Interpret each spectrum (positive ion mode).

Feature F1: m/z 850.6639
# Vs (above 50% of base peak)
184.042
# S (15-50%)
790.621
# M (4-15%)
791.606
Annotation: Tentative composition C50H93NO7P+. This scan alone may not settle the call. RT = 1379 s

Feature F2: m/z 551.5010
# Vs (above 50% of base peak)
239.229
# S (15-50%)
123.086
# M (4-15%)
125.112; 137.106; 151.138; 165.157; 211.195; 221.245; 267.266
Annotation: The ion is C35H67O4+. This scan alone may not settle the call. Some main peaks are unassigned, so the spectrum may be mixed. RT = 1382 s

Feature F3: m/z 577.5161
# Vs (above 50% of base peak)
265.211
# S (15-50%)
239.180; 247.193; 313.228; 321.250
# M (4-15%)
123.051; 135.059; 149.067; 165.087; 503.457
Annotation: The ion is C37H69O4+. This scan alone may not settle the call. RT = 1388 s

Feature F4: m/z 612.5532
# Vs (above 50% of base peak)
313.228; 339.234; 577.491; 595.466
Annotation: Tentative composition C37H74NO5+. This scan alone may not settle the call. Some main peaks are unassigned, so the spectrum may be mixed. RT = 1389 s

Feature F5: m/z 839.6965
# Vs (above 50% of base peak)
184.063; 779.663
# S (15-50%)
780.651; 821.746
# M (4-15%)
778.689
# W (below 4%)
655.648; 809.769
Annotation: Likely the lipid SM 44:3;O2 (C49H95N2O6P, [M+H]+). This scan alone may not settle the call. RT = 1395 s.
Fragment ions: 780.651 = C46H89N2O5P+•; 779.663 = C48H92O5P+ (loss of CH4N2O); 184.063 = C11H8N2O+•

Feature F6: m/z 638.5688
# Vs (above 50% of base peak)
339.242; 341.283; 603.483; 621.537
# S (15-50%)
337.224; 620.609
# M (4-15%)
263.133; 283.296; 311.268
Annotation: Tentative composition C39H76NO5+. This scan alone may not settle the call. RT = 1401 s

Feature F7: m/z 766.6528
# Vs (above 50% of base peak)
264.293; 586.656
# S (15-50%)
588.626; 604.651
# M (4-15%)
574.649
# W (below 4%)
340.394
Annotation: The ion is C46H88NO7+. This scan alone may not settle the call. Some main peaks are unassigned, so the spectrum may be mixed. RT = 1403 s

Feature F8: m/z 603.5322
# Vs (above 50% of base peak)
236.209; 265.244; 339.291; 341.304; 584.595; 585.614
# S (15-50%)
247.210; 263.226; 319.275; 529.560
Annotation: Tentative composition C39H71O4+. Some main peaks are unassigned, so the spectrum may be mixed. RT = 1405 s

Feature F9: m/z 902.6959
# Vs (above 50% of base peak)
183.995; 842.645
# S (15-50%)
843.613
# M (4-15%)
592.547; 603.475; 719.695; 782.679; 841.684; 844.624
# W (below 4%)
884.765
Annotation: Likely the lipid PC O-46:7 (C54H96NO7P, [M+H]+). This scan alone may not settle the call. RT = 1414 s.
Fragment ions: 844.624 = C50H87NO7P+ (loss of C4H10); 842.645 = C51H89NO6P+ (loss of C3H8O); 841.684 = C53H94O5P+ (loss of CH3NO2); 782.679 = C47H93NO5P+ (loss of C7H4O2); 603.475 = C34H68O6P+; 592.547 = C41H70NO+

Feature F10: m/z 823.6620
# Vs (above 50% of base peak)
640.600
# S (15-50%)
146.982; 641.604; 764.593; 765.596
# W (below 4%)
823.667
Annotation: Likely formula C46H93N2O6P ([M+Na]+, ion C46H93N2NaO6P+). Class: Sphingolipids. RT = 1418 s.
Fragment ions: 823.667 = C46H93N2NaO6P+ precursor; 764.593 = C43H84NNaO6P+ (loss of C3H9N); 146.982 = C2H5NaO4P+

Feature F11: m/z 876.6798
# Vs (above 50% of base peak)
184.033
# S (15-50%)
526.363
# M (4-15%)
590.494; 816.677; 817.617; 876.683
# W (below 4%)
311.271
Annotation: Tentative composition C52H95NO7P+. This scan alone may not settle the call. Some main peaks are unassigned, so the spectrum may be mixed. RT = 1419 s

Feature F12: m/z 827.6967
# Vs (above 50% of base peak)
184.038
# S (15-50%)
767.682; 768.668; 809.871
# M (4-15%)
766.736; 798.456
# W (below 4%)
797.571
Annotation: Tentative composition C48H96N2O6P+. This scan alone may not settle the call. RT = 1421 s

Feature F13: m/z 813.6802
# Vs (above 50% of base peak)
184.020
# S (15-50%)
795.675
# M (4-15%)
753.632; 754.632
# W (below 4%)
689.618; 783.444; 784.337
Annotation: Tentative composition C47H94N2O6P+. This scan alone may not settle the call. RT = 1422 s

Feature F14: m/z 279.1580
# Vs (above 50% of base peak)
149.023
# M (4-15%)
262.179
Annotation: Likely formula C16H22O4 ([M+H]+, ion C16H23O4+). Class: Benzene and substituted derivatives. RT = 1425 s.
Fragment ions: 149.023 = C8H5O3+ (loss of C8H18O)
Structure candidates for C16H22O4 [M+H]+, most likely first: 0.27 Dibutyl phthalate, CCCCOC(=O)c1ccccc1C(=O)OCCCC; 0.06 Diisobutyl phthalate, CC(C)COC(=O)c1ccccc1C(=O)OCC(C)C; 0.05 Octyl hydrogen phthalate, CCCCCCCCOC(=O)c1ccccc1C(=O)O; 0.62 none of these

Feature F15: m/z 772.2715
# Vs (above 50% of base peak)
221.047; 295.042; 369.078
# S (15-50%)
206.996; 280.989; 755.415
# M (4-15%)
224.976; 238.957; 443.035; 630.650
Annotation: Likely siloxane background ion. This scan alone may not settle the call. RT = 1427 s

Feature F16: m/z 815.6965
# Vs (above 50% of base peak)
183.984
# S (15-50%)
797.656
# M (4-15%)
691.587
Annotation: Tentative composition C47H96N2O6P+. Some main peaks are unassigned, so the spectrum may be mixed. RT = 1433 s

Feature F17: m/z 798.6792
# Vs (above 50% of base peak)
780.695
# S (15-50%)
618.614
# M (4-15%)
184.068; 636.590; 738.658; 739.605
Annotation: Tentative composition C47H92NO8+. RT = 1436 s

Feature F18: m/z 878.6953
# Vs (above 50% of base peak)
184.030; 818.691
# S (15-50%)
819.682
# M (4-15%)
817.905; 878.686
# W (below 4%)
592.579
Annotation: Likely the lipid PC O-44:5 (C52H96NO7P, [M+H]+). This scan alone may not settle the call. RT = 1438 s.
Fragment ions: 819.682 = C50H94NO5P+•; 818.691 = C51H95O5P+•

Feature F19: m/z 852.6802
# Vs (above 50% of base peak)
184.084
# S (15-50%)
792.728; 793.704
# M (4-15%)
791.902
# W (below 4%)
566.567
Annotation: Tentative composition C50H95NO7P+. This scan alone may not settle the call. RT = 1440 s

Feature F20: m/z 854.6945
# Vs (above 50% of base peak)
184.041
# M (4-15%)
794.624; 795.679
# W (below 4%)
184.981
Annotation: Tentative composition C50H97NO7P+. This scan alone may not settle the call. Some main peaks are unassigned, so the spectrum may be mixed. RT = 1441 s

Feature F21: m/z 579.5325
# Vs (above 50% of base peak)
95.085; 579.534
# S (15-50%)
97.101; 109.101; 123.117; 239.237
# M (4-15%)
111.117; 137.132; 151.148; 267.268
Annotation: Tentative composition C37H71O4+. RT = 1442 s.
Fragment ions: 579.534 = C37H71O4+ precursor; 267.268 = C18H35O+; 239.237 = C16H31O+; 151.148 = C11H19+; 137.132 = C10H17+; 123.117 = C9H15+; 111.117 = C8H15+; 109.101 = C8H13+; 97.101 = C7H13+; 95.085 = C7H11+

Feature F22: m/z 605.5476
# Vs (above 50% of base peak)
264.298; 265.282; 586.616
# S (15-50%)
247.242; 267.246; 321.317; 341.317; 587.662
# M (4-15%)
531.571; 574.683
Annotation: Tentative composition C39H73O4+. Some main peaks are unassigned, so the spectrum may be mixed. RT = 1451 s

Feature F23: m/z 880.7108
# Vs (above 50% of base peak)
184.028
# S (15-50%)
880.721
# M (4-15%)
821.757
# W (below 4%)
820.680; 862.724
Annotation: Tentative composition C52H99NO7P+. This scan alone may not settle the call. RT = 1455 s.
Fragment ions: 880.721 = C52H99NO7P+ precursor; 184.028 = C8H9O3P+•

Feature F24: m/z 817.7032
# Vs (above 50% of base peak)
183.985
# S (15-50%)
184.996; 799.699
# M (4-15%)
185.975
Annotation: Tentative composition C47H96N2O6P+. What was isolated is the M+2 isotope of that ion. RT = 1457 s

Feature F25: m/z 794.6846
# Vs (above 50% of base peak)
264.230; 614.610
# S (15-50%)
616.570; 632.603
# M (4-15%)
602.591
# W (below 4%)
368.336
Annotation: The ion is C48H92NO7+. This scan alone may not settle the call. RT = 1458 s

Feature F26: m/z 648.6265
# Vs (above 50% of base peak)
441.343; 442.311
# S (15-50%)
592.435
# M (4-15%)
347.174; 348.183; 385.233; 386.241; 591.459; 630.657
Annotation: The ion is C42H82NO3+. This scan alone may not settle the call. RT = 1469 s

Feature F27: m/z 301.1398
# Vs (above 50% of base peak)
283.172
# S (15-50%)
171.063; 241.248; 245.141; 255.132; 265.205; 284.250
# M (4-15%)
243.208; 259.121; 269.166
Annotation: Tentative composition C16H22NaO4+. This scan alone may not settle the call. Some main peaks are unassigned, so the spectrum may be mixed. RT = 1483 s

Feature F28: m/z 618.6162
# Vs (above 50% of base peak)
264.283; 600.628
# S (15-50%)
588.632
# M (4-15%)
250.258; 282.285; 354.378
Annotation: The ion is C41H80NO2+. This scan alone may not settle the call. Some main peaks are unassigned, so the spectrum may be mixed. RT = 1486 s

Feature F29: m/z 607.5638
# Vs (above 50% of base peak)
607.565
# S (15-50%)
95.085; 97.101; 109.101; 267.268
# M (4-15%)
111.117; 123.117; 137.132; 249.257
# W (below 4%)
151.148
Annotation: The ion is C39H75O4+. Class: Glycerolipids. RT = 1494 s.
Fragment ions: 607.565 = C39H75O4+ precursor; 267.268 = C18H35O+; 249.257 = C18H33+; 151.148 = C11H19+; 137.132 = C10H17+; 123.117 = C9H15+; 111.117 = C8H15+; 109.101 = C8H13+; 97.101 = C7H13+; 95.085 = C7H11+

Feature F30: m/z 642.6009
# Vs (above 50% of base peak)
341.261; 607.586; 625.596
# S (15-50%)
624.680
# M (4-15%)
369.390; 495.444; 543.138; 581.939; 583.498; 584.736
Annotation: Tentative composition C39H80NO5+. RT = 1496 s

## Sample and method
Instrument: LTQ Velos ETD
Run type: pooled QC
Method: LC-MS/MS lipidomics positive mode
Study: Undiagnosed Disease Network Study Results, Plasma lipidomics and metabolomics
